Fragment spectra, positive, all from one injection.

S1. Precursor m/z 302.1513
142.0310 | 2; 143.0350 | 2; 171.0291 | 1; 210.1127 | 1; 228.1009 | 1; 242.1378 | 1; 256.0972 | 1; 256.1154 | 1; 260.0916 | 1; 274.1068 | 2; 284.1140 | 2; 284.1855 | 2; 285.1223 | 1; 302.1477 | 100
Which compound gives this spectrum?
No confident formula. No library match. RT = 2.4 min

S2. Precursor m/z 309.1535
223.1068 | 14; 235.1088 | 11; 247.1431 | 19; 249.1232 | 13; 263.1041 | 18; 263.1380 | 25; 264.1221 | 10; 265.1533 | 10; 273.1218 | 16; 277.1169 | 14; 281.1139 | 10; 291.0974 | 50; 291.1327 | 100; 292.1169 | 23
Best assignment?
No confident formula. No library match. RT = 2.3 min

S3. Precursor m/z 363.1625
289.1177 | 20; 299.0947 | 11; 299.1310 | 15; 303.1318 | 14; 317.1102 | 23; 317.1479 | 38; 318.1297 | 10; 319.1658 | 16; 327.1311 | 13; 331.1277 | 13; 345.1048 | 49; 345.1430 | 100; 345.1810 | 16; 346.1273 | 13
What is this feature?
Reads as calcium adduct ion (CaC14H31N2O4S+). RT = 3.0 min

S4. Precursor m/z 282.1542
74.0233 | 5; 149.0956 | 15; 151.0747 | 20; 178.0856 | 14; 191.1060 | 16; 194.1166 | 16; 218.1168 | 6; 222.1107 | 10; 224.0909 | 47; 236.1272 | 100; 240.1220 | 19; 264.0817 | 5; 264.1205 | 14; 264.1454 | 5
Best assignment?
Low-mass fragments fit 74.0233 C2H4NO2+. No confident formula. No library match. RT = 0.7 min

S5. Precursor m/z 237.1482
135.0803 | 6 C9H11O+; 149.1320 | 14 C11H17+ (loss of C3H4O3); 153.0904 | 8 C9H13O2+ (loss of C5H8O); 159.1161 | 7 C12H15+ (loss of C2H6O3); 161.0955 | 7 C11H13O+ (loss of C3H8O2); 177.0905 | 8 C11H13O2+ (loss of C3H8O); 177.1268 | 20 C12H17O+ (loss of C2H4O2); 179.1059 | 27 C11H15O2+ (loss of C3H6O); 191.1427 | 7 C13H19O+ (loss of CH2O2); 195.1385 | 33; 209.0968 | 7; 209.1324 | 9; 219.1366 | 16 C14H19O2+ (loss of H2O); 237.1487 | 100 precursor
What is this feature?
C14H21O3+; most likely C14H20O3 as [M+H]+. No structure assigned. RT = 7.2 min

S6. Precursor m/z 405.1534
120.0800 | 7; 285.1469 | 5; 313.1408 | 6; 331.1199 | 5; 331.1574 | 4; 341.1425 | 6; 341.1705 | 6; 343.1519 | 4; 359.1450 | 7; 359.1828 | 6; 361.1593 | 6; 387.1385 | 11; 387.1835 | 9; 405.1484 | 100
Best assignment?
Low-mass fragments fit 120.0800 C8H10N+. No confident formula. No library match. RT = 5.0 min

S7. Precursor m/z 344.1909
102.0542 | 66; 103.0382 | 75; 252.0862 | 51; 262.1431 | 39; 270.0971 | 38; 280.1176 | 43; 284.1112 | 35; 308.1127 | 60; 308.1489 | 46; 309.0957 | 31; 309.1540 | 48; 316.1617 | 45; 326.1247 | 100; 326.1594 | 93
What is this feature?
Low-mass fragments fit 103.0382 C4H7O3+, 102.0542 C4H8NO2+. No confident formula. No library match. RT = 2.3 min

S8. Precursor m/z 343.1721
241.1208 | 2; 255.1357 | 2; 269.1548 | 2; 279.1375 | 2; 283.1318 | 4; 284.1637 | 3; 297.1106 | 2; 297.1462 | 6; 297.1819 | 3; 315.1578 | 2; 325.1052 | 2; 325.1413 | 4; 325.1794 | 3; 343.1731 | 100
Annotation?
Reads as calcium adduct ion (CaC15H31N2O2S+). RT = 5.3 min

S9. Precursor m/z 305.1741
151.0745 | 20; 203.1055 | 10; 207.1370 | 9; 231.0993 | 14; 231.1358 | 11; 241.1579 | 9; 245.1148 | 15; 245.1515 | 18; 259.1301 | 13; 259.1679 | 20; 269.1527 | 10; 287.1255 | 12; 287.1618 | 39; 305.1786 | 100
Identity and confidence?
Precursor loses H2O to 287.1618, 2 H2O to 269.1527, CH2O2 to 259.1679, C2H4O2 to 245.1515. Formula candidates: C18H25O4+, score 0.92. Under C18H25O4+: fragments: 287.1618 C18H23O3+, 269.1527 C18H21O2+, 259.1679 C17H23O2+, 245.1515 C16H21O2+, 241.1579 C17H21O+, 231.1358 C15H19O2+, 231.0993 C14H15O3+, 207.1370 C13H19O2+, 203.1055 C13H15O2+, 151.0745 C9H11O2+. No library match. RT = 6.6 min

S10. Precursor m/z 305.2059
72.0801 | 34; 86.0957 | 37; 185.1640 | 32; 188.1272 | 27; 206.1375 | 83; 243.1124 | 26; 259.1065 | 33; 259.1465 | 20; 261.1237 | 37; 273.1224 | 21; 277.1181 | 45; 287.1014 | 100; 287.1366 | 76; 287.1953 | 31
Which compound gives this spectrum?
Composition C14H29N2O5+; not identified further. A better scan would help confirm this. RT = 2.5 min

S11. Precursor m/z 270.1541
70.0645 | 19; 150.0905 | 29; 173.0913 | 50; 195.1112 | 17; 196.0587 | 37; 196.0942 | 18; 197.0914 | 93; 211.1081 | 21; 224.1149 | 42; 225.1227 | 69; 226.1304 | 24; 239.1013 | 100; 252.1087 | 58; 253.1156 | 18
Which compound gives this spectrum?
Low-mass fragments fit 173.0913 C7H13N2O3+, 70.0645 C4H8N+. No confident formula. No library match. RT = 0.8 min

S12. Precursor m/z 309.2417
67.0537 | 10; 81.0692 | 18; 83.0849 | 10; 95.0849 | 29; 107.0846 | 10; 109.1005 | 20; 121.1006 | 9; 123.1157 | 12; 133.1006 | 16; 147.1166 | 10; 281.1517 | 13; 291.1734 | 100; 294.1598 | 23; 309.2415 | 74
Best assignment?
Composition C19H33O3+; not identified further. RT = 8.3 min

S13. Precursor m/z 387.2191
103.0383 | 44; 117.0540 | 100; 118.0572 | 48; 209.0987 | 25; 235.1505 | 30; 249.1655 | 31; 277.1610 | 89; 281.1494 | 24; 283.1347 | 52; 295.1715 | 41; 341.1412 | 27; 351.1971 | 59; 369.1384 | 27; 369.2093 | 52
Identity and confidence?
Precursor loses 2 H2O to 351.1971. Low-mass fragments fit 117.0540 C5H9O3+, 103.0383 C4H7O3+. No confident formula. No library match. RT = 3.7 min

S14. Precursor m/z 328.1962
89.0592 | 49 C4H9O2+; 133.0853 | 69 C6H13O3+; 140.1054 | 14; 158.1167 | 54 C8H16NO2+; 159.0639 | 15 C7H11O4+; 163.0958 | 22 C7H15O4+; 176.1275 | 36 C8H18NO3+; 177.1119 | 19 C8H17O4+; 247.1147 | 20; 265.1264 | 100 C11H21O7+ (loss of C2H9NO); 283.1738 | 39 C12H27O7+ (loss of CH3NO); 310.0859 | 21; 310.1270 | 15; 310.2343 | 13
Identity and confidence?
Tentative composition C13H30NO8+. RT = 0.7 min

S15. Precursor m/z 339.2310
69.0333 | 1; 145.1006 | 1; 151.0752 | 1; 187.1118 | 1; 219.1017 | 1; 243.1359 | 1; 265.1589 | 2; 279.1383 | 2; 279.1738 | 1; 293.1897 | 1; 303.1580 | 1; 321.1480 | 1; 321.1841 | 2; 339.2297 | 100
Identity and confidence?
Low-mass fragments fit 145.1006 C11H13+, 69.0333 C4H5O+. No confident formula. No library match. RT = 8.2 min

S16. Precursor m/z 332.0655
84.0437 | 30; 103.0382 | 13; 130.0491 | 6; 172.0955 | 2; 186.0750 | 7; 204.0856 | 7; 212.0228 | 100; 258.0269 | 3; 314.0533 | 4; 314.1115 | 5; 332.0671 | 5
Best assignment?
Low-mass fragments fit 130.0491 C5H8NO3+, 103.0382 C4H7O3+, 84.0437 C4H6NO+. Formula candidates: C9H20NO8P2+, score 0.25. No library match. RT = 2.8 min

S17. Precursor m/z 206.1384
86.0958 | 44 C5H12N+; 100.0755 | 9 C5H10NO+; 114.0915 | 9 C6H12NO+ (loss of C3H8O3); 132.0657 | 8 C5H10NO3+ (loss of C4H10O); 132.1014 | 15 C6H14NO2+ (loss of C3H6O2); 146.0599 | 16; 146.0807 | 22 C6H12NO3+ (loss of C3H8O); 160.0964 | 22 C7H14NO3+ (loss of C2H6O); 174.1122 | 9 C8H16NO3+ (loss of CH4O); 178.0845 | 14; 188.0693 | 15; 188.0918 | 14; 188.1070 | 15; 206.1376 | 100 precursor
Annotation?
Tentatively CC(C)CC(NC(C)C(O)O)C(=O)O or a related isomer (C9H19NO4, [M+H]+). RT = 0.7 min.
Possible structures for C9H19NO4 [M+H]+ (probability): CC(C)CC(NC(C)C(O)O)C(=O)O, p=0.38; CCC(C)C(NC(C)C(O)O)C(=O)O, p=0.08; not listed, p=0.54

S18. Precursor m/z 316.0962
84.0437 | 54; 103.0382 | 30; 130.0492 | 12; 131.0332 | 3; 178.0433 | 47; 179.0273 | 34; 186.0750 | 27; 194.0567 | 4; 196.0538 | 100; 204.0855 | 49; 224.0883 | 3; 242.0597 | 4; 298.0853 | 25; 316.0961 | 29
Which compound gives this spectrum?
Precursor loses H2O to 298.0853. Low-mass fragments fit 130.0492 C5H8NO3+, 103.0382 C4H7O3+, 84.0437 C4H6NO+. No confident formula. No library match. RT = 0.9 min

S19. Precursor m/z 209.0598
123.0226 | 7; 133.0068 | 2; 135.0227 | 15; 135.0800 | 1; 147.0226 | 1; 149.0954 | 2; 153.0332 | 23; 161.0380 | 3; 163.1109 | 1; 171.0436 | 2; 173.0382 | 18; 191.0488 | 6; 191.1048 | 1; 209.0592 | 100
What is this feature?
Precursor loses H2O to 191.0488, 2 H2O to 173.0382. Low-mass fragments fit 135.0800 C9H11O+. No confident formula. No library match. RT = 0.7 min

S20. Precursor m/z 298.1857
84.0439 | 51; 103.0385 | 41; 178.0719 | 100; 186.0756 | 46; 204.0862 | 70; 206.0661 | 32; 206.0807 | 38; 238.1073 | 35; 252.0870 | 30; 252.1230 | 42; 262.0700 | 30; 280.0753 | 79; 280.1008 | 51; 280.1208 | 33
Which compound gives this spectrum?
Low-mass fragments fit 84.0439 C4H6NO+. No confident formula. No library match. RT = 1.0 min

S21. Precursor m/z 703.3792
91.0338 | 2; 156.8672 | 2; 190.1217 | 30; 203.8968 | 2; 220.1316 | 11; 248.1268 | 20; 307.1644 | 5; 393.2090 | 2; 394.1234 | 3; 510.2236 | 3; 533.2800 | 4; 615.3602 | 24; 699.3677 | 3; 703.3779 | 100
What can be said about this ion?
Formula candidates: C37H55N2O11+, score 0.23. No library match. RT = 5.7 min

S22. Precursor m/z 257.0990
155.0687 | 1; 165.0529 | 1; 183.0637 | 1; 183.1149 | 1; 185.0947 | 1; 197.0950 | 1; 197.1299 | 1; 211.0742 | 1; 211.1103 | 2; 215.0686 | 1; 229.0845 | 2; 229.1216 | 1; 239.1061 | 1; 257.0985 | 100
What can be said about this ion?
Composition C10H18NaO6+; not identified further. This ion alone may not settle the call. RT = 2.8 min

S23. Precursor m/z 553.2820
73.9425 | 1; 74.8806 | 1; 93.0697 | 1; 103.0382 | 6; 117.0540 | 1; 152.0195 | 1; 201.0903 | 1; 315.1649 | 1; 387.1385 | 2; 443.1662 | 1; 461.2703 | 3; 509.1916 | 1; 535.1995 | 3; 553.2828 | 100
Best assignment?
Composition C23H46NaO13+; not identified further. This ion alone may not settle the call. RT = 4.5 min

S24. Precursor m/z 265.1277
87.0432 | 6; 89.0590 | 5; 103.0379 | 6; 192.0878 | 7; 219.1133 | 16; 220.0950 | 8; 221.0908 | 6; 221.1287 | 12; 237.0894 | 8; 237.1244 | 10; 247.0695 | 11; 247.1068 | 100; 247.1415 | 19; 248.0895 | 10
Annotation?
Low-mass fragments fit 103.0379 C4H7O3+, 89.0590 C4H9O2+, 87.0432 C4H7O2+. No confident formula. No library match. RT = 1.8 min

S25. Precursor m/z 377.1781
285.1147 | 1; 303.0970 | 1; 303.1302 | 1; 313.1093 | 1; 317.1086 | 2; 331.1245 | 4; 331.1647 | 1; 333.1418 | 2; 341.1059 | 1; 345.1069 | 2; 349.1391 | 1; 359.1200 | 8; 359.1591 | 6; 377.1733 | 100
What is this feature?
Reads as calcium adduct ion (CaC15H33N2O4S+). RT = 2.9 min

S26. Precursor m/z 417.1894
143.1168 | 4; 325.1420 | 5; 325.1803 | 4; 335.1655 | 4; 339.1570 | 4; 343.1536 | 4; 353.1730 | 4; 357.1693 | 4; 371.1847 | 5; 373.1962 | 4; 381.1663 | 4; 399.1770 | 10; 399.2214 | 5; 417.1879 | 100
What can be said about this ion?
Tentative composition C23H29O7+. RT = 6.7 min

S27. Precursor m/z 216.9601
157.1005 | 2; 171.0795 | 2; 171.1160 | 3; 175.0748 | 2; 189.0892 | 4; 189.1259 | 2; 190.0492 | 7; 198.9493 | 100 C6H4BrN2O+ (loss of H2O); 199.0877 | 2; 199.1104 | 2; 216.9599 | 10 precursor
Annotation?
Tentative composition C6H6BrN2O2+. The call may need more than this one scan. RT = 3.9 min.
Possible structures for C6H5BrN2O2 [M+H]+ (probability): 2-amino-5-bromopyridine-3-carboxylic acid, Nc1ncc(Br)cc1C(=O)O, p=0.15; not listed, p=0.85

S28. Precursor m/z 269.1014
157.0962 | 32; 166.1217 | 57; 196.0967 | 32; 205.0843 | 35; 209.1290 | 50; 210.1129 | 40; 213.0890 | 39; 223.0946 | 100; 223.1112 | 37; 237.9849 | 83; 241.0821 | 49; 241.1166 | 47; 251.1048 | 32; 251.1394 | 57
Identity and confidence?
Precursor loses CH2O2 to 223.0946, CH2O2 + H2O to 205.0843. Low-mass fragments fit 157.0962 C7H13N2O2+. No confident formula. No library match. RT = 3.2 min

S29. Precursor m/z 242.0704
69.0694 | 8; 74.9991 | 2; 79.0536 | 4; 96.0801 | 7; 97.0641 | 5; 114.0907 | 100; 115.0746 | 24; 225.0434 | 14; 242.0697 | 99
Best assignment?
Precursor loses NH3 to 225.0434. Low-mass fragments fit 115.0746 C6H11O2+, 114.0907 C6H12NO+, 97.0641 C6H9O+, 96.0801 C6H10N+, 69.0694 C5H9+. No confident formula. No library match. RT = 4.0 min

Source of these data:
Source given for the study: environmental samples
Mass spectrometer: LTQ Orbitrap Elite
Study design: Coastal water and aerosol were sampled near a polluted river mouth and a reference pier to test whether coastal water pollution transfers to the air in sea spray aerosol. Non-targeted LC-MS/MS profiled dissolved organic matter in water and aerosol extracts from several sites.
Site: Imperial Beach
Material: seawater or river water
Latitude and longitude as deposited: 32.58 N, 117.13 W
Extract: PPL solid-phase extraction
Method: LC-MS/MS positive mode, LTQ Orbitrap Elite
Setting: surf zone
Title: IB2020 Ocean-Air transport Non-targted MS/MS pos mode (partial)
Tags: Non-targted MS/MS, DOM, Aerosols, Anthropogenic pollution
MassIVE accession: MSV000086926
